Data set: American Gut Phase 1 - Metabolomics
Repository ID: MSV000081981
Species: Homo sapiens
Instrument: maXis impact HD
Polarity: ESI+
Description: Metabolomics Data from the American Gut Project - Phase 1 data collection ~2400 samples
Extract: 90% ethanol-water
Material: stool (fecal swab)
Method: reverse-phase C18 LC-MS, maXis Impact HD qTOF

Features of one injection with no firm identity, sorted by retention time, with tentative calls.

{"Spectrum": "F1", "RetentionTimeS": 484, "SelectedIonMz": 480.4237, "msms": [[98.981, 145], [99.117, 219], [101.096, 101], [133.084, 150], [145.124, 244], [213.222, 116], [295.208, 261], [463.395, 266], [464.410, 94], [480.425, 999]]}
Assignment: Mass differences fit NH3 to 463.395. Small ions: 99.117 C7H15+. Formula: undetermined. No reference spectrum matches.

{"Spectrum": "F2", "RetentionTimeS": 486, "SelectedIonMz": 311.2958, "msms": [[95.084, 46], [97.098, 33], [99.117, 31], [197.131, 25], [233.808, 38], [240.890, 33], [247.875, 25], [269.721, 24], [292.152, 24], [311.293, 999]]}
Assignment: Best ion formula, uncertain: C20H39O2+. This scan alone may not settle the call.

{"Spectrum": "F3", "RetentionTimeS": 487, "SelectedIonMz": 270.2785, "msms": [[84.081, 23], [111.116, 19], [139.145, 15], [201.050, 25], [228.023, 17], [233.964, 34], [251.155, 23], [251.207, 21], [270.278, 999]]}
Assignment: Best ion formula, uncertain: C17H36NO+.

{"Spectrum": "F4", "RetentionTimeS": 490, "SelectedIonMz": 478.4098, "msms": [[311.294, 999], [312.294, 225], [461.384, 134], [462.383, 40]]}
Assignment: Composition C26H56NO6+; not identified further. Some main peaks are unassigned, so the spectrum may be mixed.

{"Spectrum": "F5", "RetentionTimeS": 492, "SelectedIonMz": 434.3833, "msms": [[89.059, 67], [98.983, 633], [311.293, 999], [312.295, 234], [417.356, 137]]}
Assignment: Composition C24H52NO5+; not identified further. Some main peaks are unassigned, so the spectrum may be mixed.

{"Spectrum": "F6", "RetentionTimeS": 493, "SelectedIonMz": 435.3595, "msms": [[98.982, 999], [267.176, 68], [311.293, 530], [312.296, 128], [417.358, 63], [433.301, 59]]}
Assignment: Composition C24H52O4P+; not identified further. This scan alone may not settle the call. Some main peaks are unassigned, so the spectrum may be mixed.

{"Spectrum": "F7", "RetentionTimeS": 495, "SelectedIonMz": 477.3420, "msms": [[89.059, 120, "C4H9O2+"], [98.982, 103], [133.081, 141], [177.110, 113], [251.047, 136], [275.195, 148], [311.294, 999, "C20H39O2+ (C5H10O6 lost)"], [312.290, 207], [314.753, 125], [351.207, 108]]}
Assignment: Best ion formula, uncertain: C25H49O8+. Estimated probability 0.59.
Ranked candidates for C25H48O8 [M+H]+: CCCCCCC(CCCCCCCCCCC(=O)OC)OC1OC(CO)C(O)C(O)C1O 13%; CC(C)CCCCCCCCCCCCC(OC1OC(CO)C(O)C(O)C1O)C(C)C(=O)O 3%; none of these 84%

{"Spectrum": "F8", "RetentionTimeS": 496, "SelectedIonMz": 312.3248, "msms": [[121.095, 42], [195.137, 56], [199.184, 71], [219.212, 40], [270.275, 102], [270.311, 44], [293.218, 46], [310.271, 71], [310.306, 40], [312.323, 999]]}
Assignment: Best ion formula, uncertain: C20H42NO+. This scan alone may not settle the call.

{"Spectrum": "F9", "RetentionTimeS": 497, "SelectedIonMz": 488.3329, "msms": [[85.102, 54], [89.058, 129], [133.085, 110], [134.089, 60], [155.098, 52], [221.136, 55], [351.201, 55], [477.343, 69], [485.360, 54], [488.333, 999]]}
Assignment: Best ion formula, uncertain: C27H47NNaO5+. Another ion of the same compound would help confirm this.

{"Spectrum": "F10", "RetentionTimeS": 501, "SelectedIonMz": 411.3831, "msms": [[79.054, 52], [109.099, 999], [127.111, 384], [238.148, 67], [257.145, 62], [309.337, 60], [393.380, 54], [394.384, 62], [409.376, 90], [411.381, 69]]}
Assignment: Composition C26H51O3+; not identified further. This scan alone may not settle the call. Some main peaks are unassigned, so the spectrum may be mixed.

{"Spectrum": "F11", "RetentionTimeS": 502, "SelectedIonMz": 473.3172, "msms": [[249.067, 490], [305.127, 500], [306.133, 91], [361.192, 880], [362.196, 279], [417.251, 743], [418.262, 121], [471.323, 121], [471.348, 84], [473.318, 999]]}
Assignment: Best ion formula, uncertain: C29H46O3P+. This scan alone may not settle the call.

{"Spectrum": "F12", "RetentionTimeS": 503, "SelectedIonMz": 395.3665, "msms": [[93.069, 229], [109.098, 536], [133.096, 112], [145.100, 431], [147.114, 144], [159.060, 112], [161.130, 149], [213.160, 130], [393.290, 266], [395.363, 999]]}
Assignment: Small ions: 145.100 C11H13+. Formula: undetermined. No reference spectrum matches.

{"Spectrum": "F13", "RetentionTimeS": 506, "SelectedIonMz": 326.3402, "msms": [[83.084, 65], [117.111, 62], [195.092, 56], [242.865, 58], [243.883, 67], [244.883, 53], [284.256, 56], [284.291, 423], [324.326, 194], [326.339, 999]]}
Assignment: Composition C21H44NO+; not identified further. This scan alone may not settle the call.

{"Spectrum": "F14", "RetentionTimeS": 507, "SelectedIonMz": 407.3294, "msms": [[98.984, 999, "H4O4P+"], [116.993, 74], [137.126, 76], [177.161, 79], [187.148, 88, "C14H19+"], [195.119, 82], [239.151, 116], [320.220, 79], [365.132, 76], [377.019, 74]]}
Assignment: Likely formula C22H47O4P ([M+H]+, ion C22H48O4P+). Class: Organic phosphoric acids and derivatives. This scan alone may not settle the call. Estimated probability 0.80.
Ranked candidates for C22H47O4P [M+H]+: diheptyl octyl phosphate, CCCCCCCCOP(=O)(OCCCCCCC)OCCCCCCC 5%; bis(9-methyldecyl) hydrogen phosphate, CC(C)CCCCCCCCOP(=O)(O)OCCCCCCCCC(C)C 4%; diundecyl hydrogen phosphate, CCCCCCCCCCCOP(=O)(O)OCCCCCCCCCCC 4%; none of these 87%

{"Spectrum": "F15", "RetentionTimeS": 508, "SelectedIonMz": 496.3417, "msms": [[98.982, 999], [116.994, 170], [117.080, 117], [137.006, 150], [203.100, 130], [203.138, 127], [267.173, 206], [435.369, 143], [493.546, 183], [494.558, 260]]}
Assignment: Formula: undetermined. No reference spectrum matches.

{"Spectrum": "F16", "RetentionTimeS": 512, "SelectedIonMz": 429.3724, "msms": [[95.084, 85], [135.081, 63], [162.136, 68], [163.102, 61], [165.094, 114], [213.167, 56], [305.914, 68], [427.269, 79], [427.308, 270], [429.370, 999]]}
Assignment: Composition C29H49O2+; not identified further. This scan alone may not settle the call.

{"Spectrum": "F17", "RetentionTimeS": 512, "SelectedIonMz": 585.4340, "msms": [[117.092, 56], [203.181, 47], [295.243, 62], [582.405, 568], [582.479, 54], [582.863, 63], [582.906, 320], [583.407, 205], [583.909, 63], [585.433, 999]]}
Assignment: Best ion formula, uncertain: C31H62NaO8+. This scan alone may not settle the call.

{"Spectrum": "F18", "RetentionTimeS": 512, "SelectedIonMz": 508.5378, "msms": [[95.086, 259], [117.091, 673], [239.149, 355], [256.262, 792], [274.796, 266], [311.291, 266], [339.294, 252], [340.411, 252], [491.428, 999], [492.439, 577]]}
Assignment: Small ions: 95.086 C7H11+. Formula: undetermined. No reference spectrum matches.

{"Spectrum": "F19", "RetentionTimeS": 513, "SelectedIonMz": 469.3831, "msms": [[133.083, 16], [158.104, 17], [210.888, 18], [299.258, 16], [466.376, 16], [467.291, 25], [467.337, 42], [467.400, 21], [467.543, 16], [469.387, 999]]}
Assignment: Best ion formula, uncertain: C26H54NaO5+. Another ion of the same compound would help confirm this.

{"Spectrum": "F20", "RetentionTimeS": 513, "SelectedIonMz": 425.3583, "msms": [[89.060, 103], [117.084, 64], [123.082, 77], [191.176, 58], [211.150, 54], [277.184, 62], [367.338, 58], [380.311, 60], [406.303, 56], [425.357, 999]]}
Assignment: Best ion formula, uncertain: C24H50NaO4+. Another ion of the same compound would help confirm this.

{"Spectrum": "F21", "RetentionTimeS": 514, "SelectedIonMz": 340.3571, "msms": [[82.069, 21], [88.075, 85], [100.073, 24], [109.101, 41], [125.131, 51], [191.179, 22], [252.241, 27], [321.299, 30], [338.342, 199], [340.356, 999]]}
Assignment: Best ion formula, uncertain: C22H46NO+.

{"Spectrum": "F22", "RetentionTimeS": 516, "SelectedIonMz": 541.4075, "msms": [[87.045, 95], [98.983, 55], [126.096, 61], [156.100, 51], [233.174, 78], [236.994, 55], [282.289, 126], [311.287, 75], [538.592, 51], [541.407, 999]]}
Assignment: Best ion formula, uncertain: C29H58NaO7+. Another ion of the same compound would help confirm this.

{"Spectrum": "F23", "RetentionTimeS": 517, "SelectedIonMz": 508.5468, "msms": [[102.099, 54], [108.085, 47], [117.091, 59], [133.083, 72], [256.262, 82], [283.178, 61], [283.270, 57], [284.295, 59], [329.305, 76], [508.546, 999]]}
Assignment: Best ion formula, uncertain: C34H70NO+. This scan alone may not settle the call.

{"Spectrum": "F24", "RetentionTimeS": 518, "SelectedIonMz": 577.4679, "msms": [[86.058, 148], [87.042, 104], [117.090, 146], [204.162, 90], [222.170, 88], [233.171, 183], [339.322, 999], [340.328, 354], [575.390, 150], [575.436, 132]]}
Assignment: Best ion formula, uncertain: C32H65O8+. This scan alone may not settle the call.

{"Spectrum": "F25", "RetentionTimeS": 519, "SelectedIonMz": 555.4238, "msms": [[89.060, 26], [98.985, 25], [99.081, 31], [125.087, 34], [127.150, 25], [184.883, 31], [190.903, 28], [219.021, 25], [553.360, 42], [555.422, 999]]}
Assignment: Best ion formula, uncertain: C30H60NaO7+. This scan alone may not settle the call.

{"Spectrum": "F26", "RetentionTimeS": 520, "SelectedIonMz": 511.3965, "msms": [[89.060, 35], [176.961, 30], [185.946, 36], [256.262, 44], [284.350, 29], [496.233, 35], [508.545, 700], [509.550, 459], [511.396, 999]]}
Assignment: Best ion formula, uncertain: C28H56NaO6+. This scan alone may not settle the call. Some main peaks are unassigned, so the spectrum may be mixed.

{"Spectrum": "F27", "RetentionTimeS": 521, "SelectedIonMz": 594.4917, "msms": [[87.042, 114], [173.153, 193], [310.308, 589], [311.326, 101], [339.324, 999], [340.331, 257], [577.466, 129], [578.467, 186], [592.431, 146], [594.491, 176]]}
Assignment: Best ion formula, uncertain: C32H68NO8+. Another ion of the same compound would help confirm this.

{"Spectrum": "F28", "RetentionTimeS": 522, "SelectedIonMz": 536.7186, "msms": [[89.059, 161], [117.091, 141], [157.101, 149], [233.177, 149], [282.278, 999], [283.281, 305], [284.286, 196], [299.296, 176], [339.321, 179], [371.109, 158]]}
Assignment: Small ions: 157.101 C12H13+, 117.091 C6H13O2+, 89.059 C4H9O2+. Formula: undetermined. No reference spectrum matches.

{"Spectrum": "F29", "RetentionTimeS": 522, "SelectedIonMz": 529.3861, "msms": [[117.091, 999, "C6H13O2+"], [158.117, 109], [175.131, 200], [177.132, 105], [233.171, 231], [302.167, 116], [339.325, 224, "C22H43O2+ (C11H10O3 lost)"], [509.397, 116], [527.358, 122], [527.401, 292]]}
Assignment: Best ion formula, uncertain: C33H53O5+. This scan alone may not settle the call. Estimated probability 0.70.

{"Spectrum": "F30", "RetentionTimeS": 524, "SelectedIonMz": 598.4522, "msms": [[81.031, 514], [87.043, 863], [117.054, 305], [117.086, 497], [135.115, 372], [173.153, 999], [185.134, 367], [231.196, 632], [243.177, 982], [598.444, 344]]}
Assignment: Best ion formula, uncertain: C30H64NO10+. This scan alone may not settle the call. Some main peaks are unassigned, so the spectrum may be mixed.
